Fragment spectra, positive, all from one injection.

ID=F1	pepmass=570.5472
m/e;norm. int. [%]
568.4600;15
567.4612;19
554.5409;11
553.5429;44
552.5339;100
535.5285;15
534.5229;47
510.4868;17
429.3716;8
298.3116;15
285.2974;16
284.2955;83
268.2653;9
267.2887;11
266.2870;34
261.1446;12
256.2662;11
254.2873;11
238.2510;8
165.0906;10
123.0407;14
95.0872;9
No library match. Formula candidates: C35H72NO4+ (score 0.96, explains 47%). The first would be C35H71NO4 as [M+H]+. Under C35H72NO4+: peaks explained: 552.5339 C35H70NO3+, 534.5229 C35H68NO2+, 510.4868 C32H64NO3+, 298.3116 C19H40NO+, 284.2955 C18H38NO+, 165.0906 C10H13O2+. Elutes at 11.2 min.

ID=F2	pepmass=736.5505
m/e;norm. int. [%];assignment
736.5494;100;
734.5444;2;
733.5285;4;
719.5438;2;C44H74NNaO5+•
718.5480;2;
699.4962;2;
680.5358;2;
677.4653;1;
661.5125;2;
455.2981;2;
454.2950;5;
436.2848;2;C26H39NNaO3+
379.2704;1;
356.2690;2;C22H37NaO2+•
355.2609;2;C22H36NaO2+
253.1031;1;
191.1030;1;
139.1118;1;C9H15O+
125.0968;2;C8H13O+
123.1169;1;C9H15+
101.0695;1;
Ion formula probably C44H75NNaO6+. Elutes at 11.0 min.
Possible structures for C44H75NO6 [M+Na]+ (probability): CCCCCCCCC=CCCCCCCCC(=O)OC1CCC2(C)C(CCC3C2CC(O)C2(C)C(C(C)CCC(=O)NCC(=O)O)CCC32)C1 (in silico) 0.17 | none of these 0.83

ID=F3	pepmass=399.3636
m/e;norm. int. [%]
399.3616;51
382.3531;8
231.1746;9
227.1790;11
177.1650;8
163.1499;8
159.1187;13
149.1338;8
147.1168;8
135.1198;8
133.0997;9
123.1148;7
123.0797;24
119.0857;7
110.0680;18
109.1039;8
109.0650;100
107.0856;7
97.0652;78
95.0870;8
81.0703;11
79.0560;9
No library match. Formula candidates: C28H47O+ (score 0.85, explains 45%). Under C28H47O+: peaks explained: 231.1746 C16H23O+, 227.1790 C17H23+, 147.1168 C11H15+, 123.0797 C8H11O+, 119.0857 C9H11+, 109.0650 C7H9O+, 107.0856 C8H11+, 97.0652 C6H9O+, 81.0703 C6H9+. Elutes at 11.1 min.

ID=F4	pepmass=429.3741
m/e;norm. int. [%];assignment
429.3741;8;C29H49O2+ (precursor)
233.1534;3;
219.1371;7;C14H19O2+
205.1234;14;C13H17O2+
201.1296;2;
191.1076;11;C12H15O2+
187.1110;4;
179.1059;2;
177.1297;2;
177.0913;9;C11H13O2+
175.1124;4;
166.0942;13;
165.0912;100;C10H13O2+
164.0828;19;C10H12O2+•
163.1120;8;C11H15O+
149.0963;8;C10H13O+
139.0745;2;
137.0962;4;
136.0896;3;
135.0807;2;
109.1024;3;
95.0855;2;
Likely formula C29H48O2 ([M+H]+, ion C29H49O2+). Class: Prenol lipids. Elutes at 11.2 min.
Possible structures for C29H48O2 [M+H]+ (probability): C=C(C)CCCC(C)CCCC(C)CCCC1(C)CCc2c(C)c(O)c(C)c(C)c2O1 0.30 | C=C(C)C(CCC(C)CCCC(C)C)CCC1(C)CCc2c(C)c(O)c(C)c(C)c2O1 0.03 | none of these 0.67

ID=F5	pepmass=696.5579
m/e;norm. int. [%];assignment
693.4799;6;
670.4811;7;
669.4799;30;
554.4542;6;
457.2644;6;
427.2535;10;
415.3030;31;
414.3004;100;C26H40NO3+
340.2711;10;
339.2690;35;C24H35O+
321.2567;20;C24H33+
287.1979;8;
243.1722;7;
217.1992;6;
215.1804;10;C16H23+
201.1645;18;C15H21+
182.0808;14;C9H12NO3+
164.0704;8;C9H10NO2+
158.0819;13;C7H12NO3+
149.1335;8;C11H17+
147.1163;8;C11H15+
135.1172;6;C10H15+
Ion formula probably C44H74NO5+. Elutes at 10.9 min.

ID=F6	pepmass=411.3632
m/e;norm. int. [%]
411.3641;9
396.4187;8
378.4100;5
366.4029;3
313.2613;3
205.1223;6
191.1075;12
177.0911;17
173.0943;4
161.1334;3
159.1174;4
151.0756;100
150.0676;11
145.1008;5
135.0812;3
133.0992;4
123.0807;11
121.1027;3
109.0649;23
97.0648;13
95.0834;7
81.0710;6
Ion formula probably C29H47O+. Another ion of the same compound would help confirm this. Some main peaks are unassigned, so the spectrum may be mixed. Elutes at 10.9 min.

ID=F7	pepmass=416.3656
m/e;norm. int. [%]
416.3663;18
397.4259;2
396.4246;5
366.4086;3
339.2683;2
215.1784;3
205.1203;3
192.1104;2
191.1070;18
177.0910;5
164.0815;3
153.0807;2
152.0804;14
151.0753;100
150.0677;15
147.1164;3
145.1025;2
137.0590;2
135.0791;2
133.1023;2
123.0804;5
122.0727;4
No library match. Formula candidates: C24H51NO2P+ (score 0.12, explains 59%). Elutes at 11.0 min.

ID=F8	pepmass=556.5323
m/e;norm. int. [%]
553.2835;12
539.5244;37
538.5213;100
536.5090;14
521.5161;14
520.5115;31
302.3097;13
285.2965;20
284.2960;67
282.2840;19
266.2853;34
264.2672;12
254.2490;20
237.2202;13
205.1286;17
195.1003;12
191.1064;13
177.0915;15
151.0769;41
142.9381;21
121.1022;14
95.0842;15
Ion formula probably C34H70NO4+. A better scan would help confirm this. Elutes at 10.9 min.

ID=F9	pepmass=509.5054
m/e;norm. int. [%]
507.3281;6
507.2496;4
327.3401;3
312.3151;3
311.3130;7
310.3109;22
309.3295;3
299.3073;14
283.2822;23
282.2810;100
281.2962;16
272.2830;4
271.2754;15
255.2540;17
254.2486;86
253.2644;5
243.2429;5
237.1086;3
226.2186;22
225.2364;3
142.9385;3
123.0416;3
Ion formula C32H65N2O2+; adduct and structure open. A better scan would help confirm this. Elutes at 11.2 min.

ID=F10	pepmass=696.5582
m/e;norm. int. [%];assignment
693.5490;8;
670.4896;16;
669.4778;41;
427.2552;14;
416.3132;13;
415.3027;33;
414.3013;100;C26H40NO3+
341.2826;10;
340.2791;9;
339.2696;37;C24H35O+
321.2567;20;C24H33+
318.2024;10;
287.1959;7;
243.2124;9;
243.1774;10;
215.1799;19;C16H23+
201.1626;20;
175.1483;8;C13H19+
164.0716;7;C9H10NO2+
158.0828;15;
149.1332;9;C11H17+
109.1030;7;
Likely formula C44H75NO6 ([M+H-H2O]+, ion C44H74NO5+). A better scan would help confirm this. Elutes at 10.9 min.
Possible structures for C44H75NO6 [M+H-H2O]+ (probability): CCCCCCCCC=CCCCCCCCC(=O)OC1CCC2(C)C(CCC3C2CC(O)C2(C)C(C(C)CCC(=O)NCC(=O)O)CCC32)C1 (in silico) 0.12 | none of these 0.88

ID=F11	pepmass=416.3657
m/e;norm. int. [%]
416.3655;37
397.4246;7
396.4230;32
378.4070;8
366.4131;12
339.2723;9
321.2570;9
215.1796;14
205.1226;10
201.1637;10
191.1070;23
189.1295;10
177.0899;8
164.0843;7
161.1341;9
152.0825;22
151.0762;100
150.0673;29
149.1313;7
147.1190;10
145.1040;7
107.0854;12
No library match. No formula scored well. By mass alone: 151.0762 C9H11O2+, 107.0854 C8H11+. Elutes at 11.0 min.

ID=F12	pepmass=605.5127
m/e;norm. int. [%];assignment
605.5118;100;C36H70NaO5+ (precursor)
603.4963;37;
602.5217;1;
602.4794;1;
585.5380;2;
347.2181;2;
327.2254;1;
326.2176;1;
325.2618;1;
325.2161;5;
324.2604;6;
323.2564;33;C18H36NaO3+
322.2456;5;
321.2411;24;C18H34NaO3+
319.1867;1;
280.2657;1;
217.1051;1;
137.1368;1;
123.0426;1;
109.1012;1;
Likely formula C36H70O5 ([M+Na]+, ion C36H70NaO5+). Class: Fatty Acyls. Another ion of the same compound would help confirm this. Elutes at 11.1 min.

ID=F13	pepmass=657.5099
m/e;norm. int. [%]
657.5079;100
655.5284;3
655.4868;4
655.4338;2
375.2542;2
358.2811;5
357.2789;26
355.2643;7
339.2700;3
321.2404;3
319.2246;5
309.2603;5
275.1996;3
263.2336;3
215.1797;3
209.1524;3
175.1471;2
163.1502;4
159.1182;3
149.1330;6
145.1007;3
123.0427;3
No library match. No formula scored well. By mass alone: 149.1330 C11H17+, 145.1007 C11H13+. Elutes at 11.2 min.

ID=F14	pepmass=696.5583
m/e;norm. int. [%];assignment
694.4910;8;
415.3035;38;
414.3011;100;C26H40NO3+
340.2711;19;
339.2685;61;C24H35O+
332.2238;9;C20H30NO3+
322.2614;8;
321.2592;34;C24H33+
215.1802;12;C16H23+
211.1507;11;
202.1693;10;
201.1646;19;C15H21+
189.1638;12;C14H21+
175.1487;24;C13H19+
173.1325;8;C13H17+
163.1136;8;
161.1319;23;C12H17+
159.1163;9;C12H15+
158.0814;23;C7H12NO3+
149.1319;19;C11H17+
147.1179;11;C11H15+
135.1161;13;C10H15+
Ion formula probably C44H74NO5+. Elutes at 11.2 min.

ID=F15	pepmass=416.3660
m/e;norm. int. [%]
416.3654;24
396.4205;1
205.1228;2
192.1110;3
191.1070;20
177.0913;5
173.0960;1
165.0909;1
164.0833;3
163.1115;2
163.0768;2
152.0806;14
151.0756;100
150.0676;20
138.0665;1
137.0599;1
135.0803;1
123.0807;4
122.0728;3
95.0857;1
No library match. Formula candidates: C24H51NO2P+ (score 0.12, explains 80%). Elutes at 10.9 min.

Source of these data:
Organism: Homo sapiens
Acquired on: maXis
Preparation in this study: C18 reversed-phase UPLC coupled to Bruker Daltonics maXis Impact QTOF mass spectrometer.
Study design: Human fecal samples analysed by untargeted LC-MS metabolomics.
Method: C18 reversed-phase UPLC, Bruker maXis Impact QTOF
Material: feces
Project: ONR - Human- QTOF
